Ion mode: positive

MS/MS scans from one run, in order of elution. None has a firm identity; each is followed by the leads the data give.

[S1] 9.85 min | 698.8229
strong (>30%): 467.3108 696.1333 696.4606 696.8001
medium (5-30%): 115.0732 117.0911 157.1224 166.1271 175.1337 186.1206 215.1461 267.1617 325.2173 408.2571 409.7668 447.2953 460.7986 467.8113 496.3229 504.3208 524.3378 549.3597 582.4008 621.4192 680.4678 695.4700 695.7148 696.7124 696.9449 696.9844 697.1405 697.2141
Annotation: By mass alone: 157.1224 C9H17O2+, 117.0911 C6H13O2+.

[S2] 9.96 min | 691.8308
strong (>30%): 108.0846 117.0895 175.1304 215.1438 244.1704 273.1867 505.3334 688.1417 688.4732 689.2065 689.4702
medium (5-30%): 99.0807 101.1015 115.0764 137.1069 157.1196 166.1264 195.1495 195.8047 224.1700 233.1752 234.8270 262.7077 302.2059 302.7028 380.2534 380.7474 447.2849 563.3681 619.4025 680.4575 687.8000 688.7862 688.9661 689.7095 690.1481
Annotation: By mass alone: 137.1069 C8H13N2+, 99.0807 C6H11O+.

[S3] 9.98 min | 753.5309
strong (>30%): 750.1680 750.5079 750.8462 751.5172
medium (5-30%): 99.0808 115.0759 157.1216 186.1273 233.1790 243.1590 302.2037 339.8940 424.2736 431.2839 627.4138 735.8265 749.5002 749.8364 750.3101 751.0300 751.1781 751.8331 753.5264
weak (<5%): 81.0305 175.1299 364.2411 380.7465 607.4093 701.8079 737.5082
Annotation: By mass alone: 115.0759 C6H11O2+, 99.0808 C6H11O+.

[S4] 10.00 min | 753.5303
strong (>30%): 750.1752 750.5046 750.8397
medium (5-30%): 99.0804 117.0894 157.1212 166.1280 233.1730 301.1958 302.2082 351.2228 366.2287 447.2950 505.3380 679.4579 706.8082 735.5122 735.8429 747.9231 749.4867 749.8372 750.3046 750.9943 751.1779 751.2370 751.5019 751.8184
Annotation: Best ion formula, uncertain: C46H73O8+. Some main peaks are unassigned, so the spectrum may be mixed.

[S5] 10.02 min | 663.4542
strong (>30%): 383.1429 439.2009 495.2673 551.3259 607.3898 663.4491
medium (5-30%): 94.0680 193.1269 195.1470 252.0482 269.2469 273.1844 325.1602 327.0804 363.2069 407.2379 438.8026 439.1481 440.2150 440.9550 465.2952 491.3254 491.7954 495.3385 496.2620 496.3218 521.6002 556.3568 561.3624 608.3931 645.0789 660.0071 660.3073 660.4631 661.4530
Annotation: Likely Tris(2,4-di-tert-butylphenyl)phosphate, CC(C)(C)c1ccc(OP(=O)(Oc2ccc(C(C)(C)C)cc2C(C)(C)C)Oc2ccc(C(C)(C)C)cc2C(C)(C)C)c(C(C)(C)C)c1 or a close isomer (C42H63O4P, [M+H]+).

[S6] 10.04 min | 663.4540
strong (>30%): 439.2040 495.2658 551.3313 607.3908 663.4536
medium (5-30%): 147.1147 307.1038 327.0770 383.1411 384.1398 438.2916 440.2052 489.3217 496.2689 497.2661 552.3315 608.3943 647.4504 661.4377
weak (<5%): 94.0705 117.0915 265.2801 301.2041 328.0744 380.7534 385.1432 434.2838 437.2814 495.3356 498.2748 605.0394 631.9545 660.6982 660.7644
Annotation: [M+H]+ of C42H63O4P, probably Tris(2,4-di-tert-butylphenyl)phosphate, CC(C)(C)c1ccc(OP(=O)(Oc2ccc(C(C)(C)C)cc2C(C)(C)C)Oc2ccc(C(C)(C)C)cc2C(C)(C)C)c(C(C)(C)C)c1.

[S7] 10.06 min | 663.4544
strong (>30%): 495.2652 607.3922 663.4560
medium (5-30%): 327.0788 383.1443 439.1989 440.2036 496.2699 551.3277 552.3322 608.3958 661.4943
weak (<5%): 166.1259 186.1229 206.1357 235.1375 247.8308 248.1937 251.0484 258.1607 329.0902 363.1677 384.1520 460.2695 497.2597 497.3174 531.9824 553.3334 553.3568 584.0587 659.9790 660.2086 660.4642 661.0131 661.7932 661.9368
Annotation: [M+H]+ of C42H63O4P, probably Tris(2,4-di-tert-butylphenyl)phosphate, CC(C)(C)c1ccc(OP(=O)(Oc2ccc(C(C)(C)C)cc2C(C)(C)C)Oc2ccc(C(C)(C)C)cc2C(C)(C)C)c(C(C)(C)C)c1.

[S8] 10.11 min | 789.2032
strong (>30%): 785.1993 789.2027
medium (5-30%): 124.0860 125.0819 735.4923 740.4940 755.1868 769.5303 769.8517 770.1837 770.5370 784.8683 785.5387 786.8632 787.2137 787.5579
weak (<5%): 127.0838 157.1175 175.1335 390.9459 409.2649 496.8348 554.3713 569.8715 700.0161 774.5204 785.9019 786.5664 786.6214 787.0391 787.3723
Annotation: By mass alone: 125.0819 C5H9N4+, 124.0860 C6H10N3+.

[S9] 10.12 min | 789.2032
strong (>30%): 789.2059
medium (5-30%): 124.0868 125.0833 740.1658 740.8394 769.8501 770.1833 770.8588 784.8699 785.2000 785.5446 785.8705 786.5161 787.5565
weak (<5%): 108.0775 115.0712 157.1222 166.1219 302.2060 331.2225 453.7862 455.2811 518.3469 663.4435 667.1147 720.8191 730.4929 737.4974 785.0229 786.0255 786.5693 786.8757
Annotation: By mass alone: 157.1222 C9H17O2+, 124.0868 C6H10N3+.

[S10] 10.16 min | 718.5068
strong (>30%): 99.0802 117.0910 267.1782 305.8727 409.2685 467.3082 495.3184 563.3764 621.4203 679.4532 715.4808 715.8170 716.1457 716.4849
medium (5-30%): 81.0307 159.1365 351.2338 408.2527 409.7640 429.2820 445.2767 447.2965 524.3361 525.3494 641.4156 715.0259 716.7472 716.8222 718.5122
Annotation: By mass alone: 117.0910 C6H13O2+, 99.0802 C6H11O+.

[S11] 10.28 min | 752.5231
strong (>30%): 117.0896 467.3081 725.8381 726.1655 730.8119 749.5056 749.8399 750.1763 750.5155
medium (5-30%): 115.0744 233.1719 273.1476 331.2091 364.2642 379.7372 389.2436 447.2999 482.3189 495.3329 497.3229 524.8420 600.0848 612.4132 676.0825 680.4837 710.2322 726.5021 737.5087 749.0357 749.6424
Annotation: Best ion formula, uncertain: C42H75NO8P+. A better scan would help confirm this. Some main peaks are unassigned, so the spectrum may be mixed.

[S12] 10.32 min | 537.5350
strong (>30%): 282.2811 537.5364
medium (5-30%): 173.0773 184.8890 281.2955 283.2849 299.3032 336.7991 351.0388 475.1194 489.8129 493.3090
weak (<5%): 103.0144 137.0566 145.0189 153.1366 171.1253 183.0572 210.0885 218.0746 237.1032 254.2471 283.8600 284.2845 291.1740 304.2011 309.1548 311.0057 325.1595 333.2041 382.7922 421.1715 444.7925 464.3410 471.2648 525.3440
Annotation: Best ion formula, uncertain: C34H69N2O2+.

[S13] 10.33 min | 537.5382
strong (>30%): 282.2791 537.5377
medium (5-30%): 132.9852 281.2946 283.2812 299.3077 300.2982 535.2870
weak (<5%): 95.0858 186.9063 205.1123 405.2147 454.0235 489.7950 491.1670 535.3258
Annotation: [M+H]+ of C34H68N2O2; a weak lead is N-[2-(hexadecanoylamino)ethyl]hexadecanamide, CCCCCCCCCCCCCCCC(=O)NCCNC(=O)CCCCCCCCCCCCCCC or something close to it. Likely class: Fatty Acyls. Confidence 0.68.
Assigned peaks: 537.5377 C34H69N2O2+ (precursor) | 282.2791 C18H36NO+ | 281.2946 C18H37N2+
Possible structures for C34H68N2O2 [M+H]+ (probability): 68% N-[2-(hexadecanoylamino)ethyl]hexadecanamide, CCCCCCCCCCCCCCCC(=O)NCCNC(=O)CCCCCCCCCCCCCCC | 32% something else

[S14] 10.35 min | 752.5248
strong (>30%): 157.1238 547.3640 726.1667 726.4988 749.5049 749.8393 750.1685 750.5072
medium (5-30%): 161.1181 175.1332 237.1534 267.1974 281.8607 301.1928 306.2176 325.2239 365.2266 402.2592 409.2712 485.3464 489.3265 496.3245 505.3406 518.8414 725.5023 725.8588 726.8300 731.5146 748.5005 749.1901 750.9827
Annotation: Best ion formula, uncertain: C42H75NO8P+. A better scan would help confirm this.
